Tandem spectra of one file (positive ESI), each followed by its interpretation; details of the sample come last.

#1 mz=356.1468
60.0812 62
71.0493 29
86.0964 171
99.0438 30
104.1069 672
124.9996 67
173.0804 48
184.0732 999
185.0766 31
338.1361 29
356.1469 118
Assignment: A weak lead: LPC 5:1;O, C13H26NO8P, [M+H]+. Retention 21 s.

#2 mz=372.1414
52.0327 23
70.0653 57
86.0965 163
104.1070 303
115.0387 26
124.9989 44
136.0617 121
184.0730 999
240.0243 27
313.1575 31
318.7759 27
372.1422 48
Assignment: Likely formula C13H26NO9P ([M+H]+, ion C13H27NO9P+). Class: Glycerophospholipids. Retention 22 s.

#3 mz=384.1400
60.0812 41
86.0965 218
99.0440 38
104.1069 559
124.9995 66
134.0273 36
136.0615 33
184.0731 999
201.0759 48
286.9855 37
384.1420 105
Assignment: A weak lead: LPC 6:2;O2, C14H26NO9P, [M+H]+. Retention 23 s.

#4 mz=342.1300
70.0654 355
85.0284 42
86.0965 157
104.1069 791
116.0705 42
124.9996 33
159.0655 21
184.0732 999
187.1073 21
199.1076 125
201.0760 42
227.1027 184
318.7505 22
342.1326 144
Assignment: Likely formula C12H24NO8P ([M+H]+, ion C12H25NO8P+). Retention 23 s.
Chance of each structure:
0.48 CC(=O)OCC(COP(=O)([O-])OCC[N+](C)(C)C)OC(C)=O as [M+H]+
0.06 CC(=O)OC(C)C(=O)OCCOP(=O)(O)OCC[N+](C)(C)C as [M+H]+
0.46 not listed

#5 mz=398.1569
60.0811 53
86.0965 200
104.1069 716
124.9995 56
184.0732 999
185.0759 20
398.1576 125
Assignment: A weak lead: LPC 7:2;O2, C15H28NO9P, [M+H]+. Retention 24 s.

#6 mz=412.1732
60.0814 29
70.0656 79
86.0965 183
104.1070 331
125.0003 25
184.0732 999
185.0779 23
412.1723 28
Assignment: A weak lead: LPC 8:2;O2, C16H30NO9P, [M+H]+. Retention 24 s.

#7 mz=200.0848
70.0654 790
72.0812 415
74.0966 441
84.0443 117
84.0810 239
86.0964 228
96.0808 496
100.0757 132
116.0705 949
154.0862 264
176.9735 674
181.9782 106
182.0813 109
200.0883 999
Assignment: Small ions: 96.0808 C6H10N+, 74.0966 C4H12N+, 70.0654 C4H8N+. Retention 24 s.

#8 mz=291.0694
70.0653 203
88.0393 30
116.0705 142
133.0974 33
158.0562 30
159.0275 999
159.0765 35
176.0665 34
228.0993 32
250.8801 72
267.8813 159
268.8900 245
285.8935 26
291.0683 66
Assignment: Precursor loses C5H8O4 to 159.0275. Tentatively Inosine, O=c1nc[nH]c2c1ncn2C1OC(CO)C(O)C1O (C10H12N4O5, [M+Na]+). Class: Purine nucleosides. Retention 25 s.
Chance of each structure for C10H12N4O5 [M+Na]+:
0.58 Inosine, O=c1nc[nH]c2c1ncn2C1OC(CO)C(O)C1O
0.05 O=C1N=CN=C2C1C=NN2C1OC(CO)C(O)C1O
0.37 not listed

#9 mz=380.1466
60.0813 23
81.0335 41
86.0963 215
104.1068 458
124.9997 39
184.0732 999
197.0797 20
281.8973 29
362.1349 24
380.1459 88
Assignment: Small ions: 104.1068 C5H14NO+, 86.0963 C5H12N+. Ranked ion formulas (unconfirmed): C15H27NO8P+, score 0.58; C20H23NNaO5+, score 0.38. If right, neutral C15H26NO8P, [M+H]+. Retention 25 s.

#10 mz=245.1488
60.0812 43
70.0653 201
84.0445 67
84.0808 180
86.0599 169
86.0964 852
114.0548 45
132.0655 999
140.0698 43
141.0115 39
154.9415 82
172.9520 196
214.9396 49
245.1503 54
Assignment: Tentatively CC(C)CC(N)C(=O)N1CC(O)CC1C(=O)O or a related isomer (C11H20N2O4, [M+H]+). Class: Carboxylic acids and derivatives. Retention 25 s.
Chance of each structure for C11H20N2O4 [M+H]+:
0.67 CC(C)CC(N)C(=O)N1CC(O)CC1C(=O)O
0.13 isoleucyl-hydroxyproline, CCC(C)C(N)C(=O)N1CC(O)CC1C(=O)O
0.20 not listed

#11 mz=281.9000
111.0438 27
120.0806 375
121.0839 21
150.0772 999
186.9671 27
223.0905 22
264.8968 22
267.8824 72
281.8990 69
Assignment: No annotation. Retention 26 s.

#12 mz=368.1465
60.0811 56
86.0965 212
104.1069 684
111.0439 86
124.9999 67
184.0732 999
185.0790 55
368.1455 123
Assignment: Best ion formula, uncertain: C14H27NO8P+. Another ion of the same compound would help confirm this. Retention 26 s.

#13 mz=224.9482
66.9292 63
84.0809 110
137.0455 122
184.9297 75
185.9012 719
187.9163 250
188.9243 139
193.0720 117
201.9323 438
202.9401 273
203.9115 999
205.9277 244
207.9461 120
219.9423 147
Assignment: Likely inorganic or metal-containing ion. Retention 26 s.

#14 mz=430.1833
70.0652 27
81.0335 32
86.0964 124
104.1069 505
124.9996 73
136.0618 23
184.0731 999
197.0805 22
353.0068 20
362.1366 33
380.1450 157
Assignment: Best ion formula, uncertain: C16H33NO10P+. Another ion of the same compound would help confirm this. Retention 27 s.

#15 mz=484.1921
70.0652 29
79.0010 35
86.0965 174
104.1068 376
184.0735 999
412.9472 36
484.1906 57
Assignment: Small ions: 104.1068 C5H14NO+, 86.0965 C5H12N+. Retention 27 s.

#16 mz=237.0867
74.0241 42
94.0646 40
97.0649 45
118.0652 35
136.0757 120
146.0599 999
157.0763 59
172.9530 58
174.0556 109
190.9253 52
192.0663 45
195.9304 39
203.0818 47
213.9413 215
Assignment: Tentatively Formylkynurenine, NC(CC(=O)c1ccccc1NC=O)C(=O)O or a related isomer (C11H12N2O4, [M+H]+). Retention 27 s.
Chance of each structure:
0.34 Formylkynurenine, NC(CC(=O)c1ccccc1NC=O)C(=O)O as [M+H]+
0.13 3-(5-hydroxy-1H-indol-3-yl)-2-oxopropanoic acid, O=C(O)C(=O)Cc1c[nH]c2ccc(O)cc12 as [M+NH4]+
0.53 not listed

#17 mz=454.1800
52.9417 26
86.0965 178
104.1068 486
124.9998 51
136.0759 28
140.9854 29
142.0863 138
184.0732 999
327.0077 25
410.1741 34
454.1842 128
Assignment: Small ions: 142.0863 C7H12NO2+, 104.1068 C5H14NO+, 86.0965 C5H12N+. Retention 27 s.

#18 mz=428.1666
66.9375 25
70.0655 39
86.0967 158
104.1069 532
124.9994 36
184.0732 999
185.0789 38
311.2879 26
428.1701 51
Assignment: Likely formula C16H30NO10P ([M+H]+, ion C16H31NO10P+). Class: Glycerophospholipids. Retention 29 s.
Chance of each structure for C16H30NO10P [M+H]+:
0.05 CC(=O)OC(COC(=O)CCCCC(=O)O)COP(=O)([O-])OCC[N+](C)(C)C (in silico)
0.04 CC(=O)OCC(COP(=O)([O-])OCC[N+](C)(C)C)OC(=O)CCCCC(=O)O (in silico)
0.03 C[N+](C)(C)CCOP(=O)([O-])OCC(OC(=O)CCCCCCC(=O)O)C(=O)O (in silico)
0.88 not listed

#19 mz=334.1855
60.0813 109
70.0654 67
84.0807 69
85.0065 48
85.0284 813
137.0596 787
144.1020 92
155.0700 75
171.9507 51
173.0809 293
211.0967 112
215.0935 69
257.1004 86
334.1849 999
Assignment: Likely the lipid CAR 8:1;O3 (C15H27NO7, [M+H]+). Retention 30 s.

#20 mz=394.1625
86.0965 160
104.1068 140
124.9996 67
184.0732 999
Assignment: Best ion formula, uncertain: C16H29NO8P+. Another ion of the same compound would help confirm this. Retention 31 s.

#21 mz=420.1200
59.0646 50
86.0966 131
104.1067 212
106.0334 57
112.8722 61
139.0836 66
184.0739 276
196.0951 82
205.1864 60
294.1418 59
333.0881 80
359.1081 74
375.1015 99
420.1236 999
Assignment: Small ions: 104.1067 C5H14NO+, 86.0966 C5H12N+. Ranked ion formulas (unconfirmed): C17H23N3NaO6S+, score 0.08. Retention 31 s.

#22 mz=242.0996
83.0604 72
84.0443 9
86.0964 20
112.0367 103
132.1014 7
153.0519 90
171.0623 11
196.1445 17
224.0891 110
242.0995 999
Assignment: Precursor loses H2O to 224.0891. [M+Na]+ of C9H17NO5, probably pantothenic acid, CC(C)(CO)C(O)C(=O)NCCC(=O)O. Retention 32 s.
Chance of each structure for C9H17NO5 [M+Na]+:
0.88 pantothenic acid, CC(C)(CO)C(O)C(=O)NCCC(=O)O
0.12 not listed

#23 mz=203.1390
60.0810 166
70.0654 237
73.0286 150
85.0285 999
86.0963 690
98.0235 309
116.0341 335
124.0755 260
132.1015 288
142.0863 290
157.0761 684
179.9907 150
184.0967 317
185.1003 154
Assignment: Composition C9H19N2O3+; not identified further. Class: Carboxylic acids and derivatives. This scan alone may not settle the call. Retention 34 s.
Chance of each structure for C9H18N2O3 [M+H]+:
0.19 Ala-Leu, CC(C)CC(NC(=O)C(C)N)C(=O)O
0.03 Ala-Ile, CCC(C)C(NC(=O)C(C)N)C(=O)O
0.78 not listed

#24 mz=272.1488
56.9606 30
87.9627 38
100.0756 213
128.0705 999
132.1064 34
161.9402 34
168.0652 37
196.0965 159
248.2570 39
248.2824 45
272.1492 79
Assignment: Best ion formula, uncertain: C13H22NO5+. Retention 36 s.

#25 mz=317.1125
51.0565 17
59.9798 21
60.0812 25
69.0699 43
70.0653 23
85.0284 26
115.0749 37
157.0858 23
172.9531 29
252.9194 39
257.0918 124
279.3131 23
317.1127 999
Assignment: Precursor loses C2H4O2 to 257.0918. Small ions: 85.0284 C4H5O2+, 69.0699 C5H9+, 60.0812 C3H10N+. Retention 37 s.

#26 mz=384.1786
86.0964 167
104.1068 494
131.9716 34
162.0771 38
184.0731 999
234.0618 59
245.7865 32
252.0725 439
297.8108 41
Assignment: A weak lead: LPC 7:1;O, C15H30NO8P, [M+H]+. Retention 39 s.

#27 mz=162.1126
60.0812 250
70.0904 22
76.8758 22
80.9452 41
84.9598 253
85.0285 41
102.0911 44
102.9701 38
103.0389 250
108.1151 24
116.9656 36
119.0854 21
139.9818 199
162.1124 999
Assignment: Precursor loses C3H9N to 103.0389, C2H4O2 to 102.0911. Composition C7H16NO3+; not identified further. Retention 46 s.

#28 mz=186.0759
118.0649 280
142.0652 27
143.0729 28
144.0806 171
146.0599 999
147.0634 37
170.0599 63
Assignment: Best ion formula, uncertain: C8H12NO4+. Another ion of the same compound would help confirm this. Some main peaks are unassigned, so the spectrum may be mixed. Retention 47 s.

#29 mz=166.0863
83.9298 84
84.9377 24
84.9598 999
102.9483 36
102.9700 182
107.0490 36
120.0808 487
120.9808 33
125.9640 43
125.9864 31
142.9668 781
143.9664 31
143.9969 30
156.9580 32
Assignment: Precursor loses CH2O2 to 120.0808. Composition C9H12NO2+; not identified further. Some main peaks are unassigned, so the spectrum may be mixed. Retention 58 s.

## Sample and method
Source: Mus musculus
Mass spectrometer: Q Exactive
Sample: extract: methanol-water (1:1); method: C18 reverse phase, positive ESI, Q Exactive; material: kidney; sex: female
Study: ABX 3D Mouse Plates 17-21
